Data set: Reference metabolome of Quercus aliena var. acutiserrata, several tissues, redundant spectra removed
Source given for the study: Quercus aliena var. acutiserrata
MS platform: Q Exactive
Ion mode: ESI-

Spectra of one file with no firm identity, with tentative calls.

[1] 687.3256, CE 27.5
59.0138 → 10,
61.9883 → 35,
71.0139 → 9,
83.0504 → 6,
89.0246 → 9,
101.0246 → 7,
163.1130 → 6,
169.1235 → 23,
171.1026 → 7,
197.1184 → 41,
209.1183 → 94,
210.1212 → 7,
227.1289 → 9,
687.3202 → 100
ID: Tentative composition C33H51O15-. Estimated probability 0.81.
Peak assignments: 59.0138 C2H3O2-; 71.0139 C3H3O2-; 83.0504 C5H7O-; 89.0246 C3H5O3-; 101.0246 C4H5O3-; 163.1130 C11H15O-; 169.1235 C10H17O2-; 171.1026 C9H15O3-; 197.1184 C11H17O3-; 209.1183 C12H17O3-; 227.1289 C12H19O4-; 687.3202 C33H51O15- (precursor)

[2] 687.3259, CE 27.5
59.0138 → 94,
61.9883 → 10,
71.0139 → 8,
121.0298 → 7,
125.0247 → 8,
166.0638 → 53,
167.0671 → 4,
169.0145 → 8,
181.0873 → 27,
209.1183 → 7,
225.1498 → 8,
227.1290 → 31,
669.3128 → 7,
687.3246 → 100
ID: By mass alone: 125.0247 C6H5O3-, 71.0139 C3H3O2-, 59.0138 C2H3O2-. Candidate ion formulas, none certain: C39H47N2O9-, score 0.18; C33H52ClN2O11-, score 0.10. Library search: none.

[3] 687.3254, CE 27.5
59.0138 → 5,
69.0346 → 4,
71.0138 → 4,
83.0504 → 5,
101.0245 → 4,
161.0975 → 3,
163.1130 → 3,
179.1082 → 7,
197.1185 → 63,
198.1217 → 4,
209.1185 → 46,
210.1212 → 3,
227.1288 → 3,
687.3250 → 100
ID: Likely formula C33H52O15 ([M-H]-, ion C33H51O15-). Estimated probability 0.86.
Peak assignments: 59.0138 C2H3O2-; 69.0346 C4H5O-; 71.0138 C3H3O2-; 83.0504 C5H7O-; 101.0245 C4H5O3-; 161.0975 C11H13O-; 163.1130 C11H15O-; 179.1082 C11H15O2-; 197.1185 C11H17O3-; 209.1185 C12H17O3-; 227.1288 C12H19O4-; 687.3250 C33H51O15- (precursor)
